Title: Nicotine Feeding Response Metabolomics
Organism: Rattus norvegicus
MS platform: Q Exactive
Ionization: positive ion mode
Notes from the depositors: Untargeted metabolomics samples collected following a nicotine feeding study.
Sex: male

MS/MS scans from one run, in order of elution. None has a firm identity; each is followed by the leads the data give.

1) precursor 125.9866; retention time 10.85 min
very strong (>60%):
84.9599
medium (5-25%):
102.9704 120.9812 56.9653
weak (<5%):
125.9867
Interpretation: Reads as calcium adduct ion (CaC3H4NO2+).

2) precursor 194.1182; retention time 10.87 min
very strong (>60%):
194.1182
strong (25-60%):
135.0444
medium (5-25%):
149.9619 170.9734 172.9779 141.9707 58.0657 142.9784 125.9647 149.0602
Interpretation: Tentative composition C11H16NO2+. A better scan would help confirm this.

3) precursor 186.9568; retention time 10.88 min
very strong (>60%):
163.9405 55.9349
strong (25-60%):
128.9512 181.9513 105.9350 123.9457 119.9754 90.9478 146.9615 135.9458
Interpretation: Likely inorganic or metal-containing ion.

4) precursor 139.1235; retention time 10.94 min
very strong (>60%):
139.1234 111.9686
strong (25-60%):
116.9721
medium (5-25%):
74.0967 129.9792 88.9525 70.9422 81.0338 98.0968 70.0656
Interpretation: Tentative composition C8H15N2+. The call may need more than this one scan. Some main peaks are unassigned, so the spectrum may be mixed.

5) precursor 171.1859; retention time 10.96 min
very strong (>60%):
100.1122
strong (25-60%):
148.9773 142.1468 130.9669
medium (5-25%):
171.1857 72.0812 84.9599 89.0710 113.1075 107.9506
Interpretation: C10H23N2+; most likely C10H22N2 as [M+H]+. No structure assigned.
Peak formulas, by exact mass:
- 72.0812 C4H10N+ (C6H13N lost)
- 100.1122 C6H14N+ (C4H9N lost)
- 113.1075 C6H13N2+ (C4H10 lost)
- 171.1857 C10H23N2+ (precursor)

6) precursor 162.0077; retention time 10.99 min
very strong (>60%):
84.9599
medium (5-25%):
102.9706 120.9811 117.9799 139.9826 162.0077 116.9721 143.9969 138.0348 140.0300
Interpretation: Likely inorganic or metal-containing ion.

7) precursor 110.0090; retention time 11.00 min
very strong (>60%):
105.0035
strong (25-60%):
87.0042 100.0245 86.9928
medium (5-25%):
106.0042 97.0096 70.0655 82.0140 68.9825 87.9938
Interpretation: Reads as magnesium adduct ion (MgC3H4NO2+).

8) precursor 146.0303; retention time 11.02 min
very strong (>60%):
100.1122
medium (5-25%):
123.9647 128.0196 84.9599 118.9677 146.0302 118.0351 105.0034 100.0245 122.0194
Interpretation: Neutral losses: H2O to 128.0196.

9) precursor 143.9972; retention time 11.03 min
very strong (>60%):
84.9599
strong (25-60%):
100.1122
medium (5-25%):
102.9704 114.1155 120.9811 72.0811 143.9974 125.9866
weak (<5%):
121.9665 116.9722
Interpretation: Unassigned.

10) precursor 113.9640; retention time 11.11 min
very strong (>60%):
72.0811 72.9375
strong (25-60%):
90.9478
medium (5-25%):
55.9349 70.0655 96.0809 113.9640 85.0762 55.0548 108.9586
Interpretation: Reads as iron adduct ion (FeC2H4NO+). A better scan would help confirm this.

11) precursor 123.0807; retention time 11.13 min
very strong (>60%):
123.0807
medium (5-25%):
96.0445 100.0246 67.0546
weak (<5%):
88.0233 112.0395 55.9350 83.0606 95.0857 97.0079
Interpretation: C8H11O+; most likely C8H10O as [M+H]+. No structure assigned.

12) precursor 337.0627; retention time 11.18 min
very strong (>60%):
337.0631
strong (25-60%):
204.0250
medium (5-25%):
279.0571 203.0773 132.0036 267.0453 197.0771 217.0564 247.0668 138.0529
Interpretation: Ranked ion formulas (unconfirmed): C9H13N4O10+ (67% of fragment height).

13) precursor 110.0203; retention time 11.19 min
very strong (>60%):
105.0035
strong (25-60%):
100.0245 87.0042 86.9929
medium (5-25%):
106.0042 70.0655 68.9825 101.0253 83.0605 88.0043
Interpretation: Reads as magnesium adduct ion (MgC2H4N3O+).

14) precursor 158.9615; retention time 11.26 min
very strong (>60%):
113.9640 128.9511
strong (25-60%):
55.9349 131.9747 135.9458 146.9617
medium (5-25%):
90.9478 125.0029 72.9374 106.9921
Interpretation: Likely inorganic or metal-containing ion.

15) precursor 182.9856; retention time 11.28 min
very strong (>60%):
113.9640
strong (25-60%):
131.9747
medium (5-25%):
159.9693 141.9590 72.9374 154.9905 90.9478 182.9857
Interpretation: Likely inorganic or metal-containing ion.
